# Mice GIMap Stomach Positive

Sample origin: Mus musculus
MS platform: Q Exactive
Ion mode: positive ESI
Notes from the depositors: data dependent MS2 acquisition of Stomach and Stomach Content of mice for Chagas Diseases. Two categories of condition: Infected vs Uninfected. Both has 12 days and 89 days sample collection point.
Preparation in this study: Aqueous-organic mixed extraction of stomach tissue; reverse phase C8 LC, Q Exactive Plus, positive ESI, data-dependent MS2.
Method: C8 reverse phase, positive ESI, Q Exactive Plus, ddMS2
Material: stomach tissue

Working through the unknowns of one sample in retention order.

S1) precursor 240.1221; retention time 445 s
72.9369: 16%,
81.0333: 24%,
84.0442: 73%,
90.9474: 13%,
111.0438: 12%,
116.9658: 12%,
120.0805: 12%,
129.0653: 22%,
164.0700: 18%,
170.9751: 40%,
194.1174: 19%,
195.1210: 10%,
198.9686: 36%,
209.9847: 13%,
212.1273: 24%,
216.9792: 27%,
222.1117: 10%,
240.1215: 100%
Best ion formula, uncertain: C12H18NO4+.

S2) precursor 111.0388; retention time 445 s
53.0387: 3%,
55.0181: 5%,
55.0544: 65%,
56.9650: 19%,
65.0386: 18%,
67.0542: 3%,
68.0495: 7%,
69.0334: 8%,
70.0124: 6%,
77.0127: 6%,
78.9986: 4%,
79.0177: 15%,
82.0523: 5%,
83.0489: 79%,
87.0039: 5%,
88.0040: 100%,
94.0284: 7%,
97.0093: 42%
No annotation.

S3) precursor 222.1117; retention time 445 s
60.0444: 13% = C2H6NO+ loss of C10H10O2,
72.0806: 30% = C4H10N+ loss of C8H6O3,
81.0333: 10% = C5H5O+ loss of C7H11NO2,
82.0651: 7% = C5H8N+ loss of C7H8O3,
90.0911: 27% = C4H12NO+ loss of C8H4O2,
110.0600: 10% = C6H8NO+ loss of C6H8O2,
111.0437: 9% = C6H7O2+ loss of C6H9NO,
121.0645: 13% = C8H9O+ loss of C4H7NO2,
138.0546: 13% = C7H8NO2+ loss of C5H8O,
162.0538: 14% = C9H8NO2+ loss of C3H8O,
176.0691: 11%,
176.1062: 11% = C11H14NO+ loss of CH2O2,
177.0770: 20% = C10H11NO2+•,
194.1163: 16% = C11H16NO2+ loss of CO,
198.9683: 100%,
204.1013: 12% = C12H14NO2+ loss of H2O,
216.9789: 18%,
222.1121: 60% = C12H16NO3+ (precursor)
Ion formula C12H16NO3+; adduct and structure open. Estimated probability 0.97.
Structure candidates, most likely first: C=CCC12C(O)OCC13CCCN3C(=O)C2O as [M+H-H2O]+ 6%; CCC(C)C1C(=O)OCc2ccc(C=O)n21 as [M+H]+ 4%; not listed 90%

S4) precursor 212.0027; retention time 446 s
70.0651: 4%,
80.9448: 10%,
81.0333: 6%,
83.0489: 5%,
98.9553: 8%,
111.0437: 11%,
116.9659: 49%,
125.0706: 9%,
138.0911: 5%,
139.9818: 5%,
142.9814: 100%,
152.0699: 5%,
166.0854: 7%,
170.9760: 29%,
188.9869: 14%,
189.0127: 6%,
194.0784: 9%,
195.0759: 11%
Small ions: 81.0333 C5H5O+.

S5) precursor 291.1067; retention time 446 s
57.0335: 5% = C3H5O+,
69.0333: 6% = C4H5O+,
79.0540: 4%,
81.0334: 8% = C5H5O+,
83.0490: 6% = C5H7O+,
85.0283: 14% = C4H5O2+,
91.0538: 2%,
93.0698: 2%,
95.0490: 2%,
97.0282: 6% = C5H5O2+ loss of C7H14O6,
101.0595: 8% = C5H9O2+ loss of C7H10O6,
111.0439: 7% = C6H7O2+ loss of C6H12O6,
127.0384: 8% = C6H7O3+ loss of C6H12O5,
129.0543: 100% = C6H9O3+ loss of C6H10O5,
273.1837: 4%
Tentatively 2,5-dimethyl-4-hydroxy-3(2H)-furanone beta-glucopyranoside, CC1=C(OC2OC(CO)C(O)C(O)C2O)C(=O)C(C)O1 or a related isomer (C12H18O8, [M+H]+). Likely class: Organooxygen compounds. Estimated probability 0.51.
Structure candidates for C12H18O8 [M+H]+, most likely first: 2,5-dimethyl-4-hydroxy-3(2H)-furanone beta-glucopyranoside, CC1=C(OC2OC(CO)C(O)C(O)C2O)C(=O)C(C)O1 45%; CC1=C(OC2OC(CO)C(O)C(O)C2O)C(=O)OC1C 7%; CC1=C(OC2OC(CO)C(O)C(O)C2O)OC(C)C1=O 4%; not listed 44%

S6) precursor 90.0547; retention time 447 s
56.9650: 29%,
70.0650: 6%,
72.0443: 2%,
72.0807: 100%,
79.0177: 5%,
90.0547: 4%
Ion formula C3H8NO2+; adduct and structure open. Much of the strong signal is not assigned to this ion.

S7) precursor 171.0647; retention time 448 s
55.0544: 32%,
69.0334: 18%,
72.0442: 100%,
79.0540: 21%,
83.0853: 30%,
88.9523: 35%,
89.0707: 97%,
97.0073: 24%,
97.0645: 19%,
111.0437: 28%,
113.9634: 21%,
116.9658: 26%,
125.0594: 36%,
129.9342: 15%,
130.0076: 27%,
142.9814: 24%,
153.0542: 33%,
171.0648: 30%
Ion formula C8H11O4+; adduct and structure open.

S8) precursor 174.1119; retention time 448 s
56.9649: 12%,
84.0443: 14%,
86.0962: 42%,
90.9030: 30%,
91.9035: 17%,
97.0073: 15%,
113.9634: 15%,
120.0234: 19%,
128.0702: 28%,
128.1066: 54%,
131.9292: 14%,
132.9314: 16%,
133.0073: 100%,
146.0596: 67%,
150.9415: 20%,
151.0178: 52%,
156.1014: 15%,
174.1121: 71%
C8H16NO3+; most likely C8H15NO3 as [M+H]+. No structure assigned. Much of the strong signal is not assigned to this ion.

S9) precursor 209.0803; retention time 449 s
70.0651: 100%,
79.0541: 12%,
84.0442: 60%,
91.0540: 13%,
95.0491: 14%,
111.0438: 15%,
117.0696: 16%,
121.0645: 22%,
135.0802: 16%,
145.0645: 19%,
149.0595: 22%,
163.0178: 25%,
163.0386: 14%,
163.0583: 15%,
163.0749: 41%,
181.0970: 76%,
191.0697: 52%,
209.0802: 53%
Precursor loses H2O to 191.0697, CH2O2 to 163.0749, C2H4O2 to 149.0595, CH2O2 + H2O to 145.0645. Small ions: 135.0802 C9H11O+, 121.0645 C8H9O+, 117.0696 C9H9+, 111.0438 C6H7O2+, 95.0491 C6H7O+, 91.0540 C7H7+, 84.0442 C4H6NO+, 79.0541 C6H7+, 70.0651 C4H8N+. Possible markers: 84.0442 (glutamate or glutamine fragment), 70.0651 (proline immonium).

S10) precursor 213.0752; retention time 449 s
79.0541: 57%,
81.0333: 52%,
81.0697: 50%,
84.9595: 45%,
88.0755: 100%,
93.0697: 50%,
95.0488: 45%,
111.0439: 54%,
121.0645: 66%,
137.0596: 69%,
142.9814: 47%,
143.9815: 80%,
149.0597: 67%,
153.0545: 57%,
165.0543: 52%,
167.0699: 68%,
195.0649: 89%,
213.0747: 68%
Precursor loses H2O to 195.0649, CH2O2 to 167.0699, C2H4O2 to 153.0545, CH2O2 + H2O to 149.0597. Small ions: 167.0699 C9H11O3+, 153.0545 C8H9O3+, 137.0596 C8H9O2+, 121.0645 C8H9O+, 111.0439 C6H7O2+, 95.0488 C6H7O+, 93.0697 C7H9+, 81.0697 C6H9+, 81.0333 C5H5O+, 79.0541 C6H7+.

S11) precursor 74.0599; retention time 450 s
56.0496: 70% = C3H6N+ loss of H2O,
57.0336: 25% = C3H5O+ loss of NH3,
57.0700: 4%,
74.0599: 100% = C3H8NO+ (precursor)
Tentatively Aminoacetone, CC(=O)CN (C3H7NO, [M+H]+). Estimated probability 0.52.
Structure candidates for C3H7NO [M+H]+, most likely first: Aminoacetone, CC(=O)CN 52%; not listed 48%
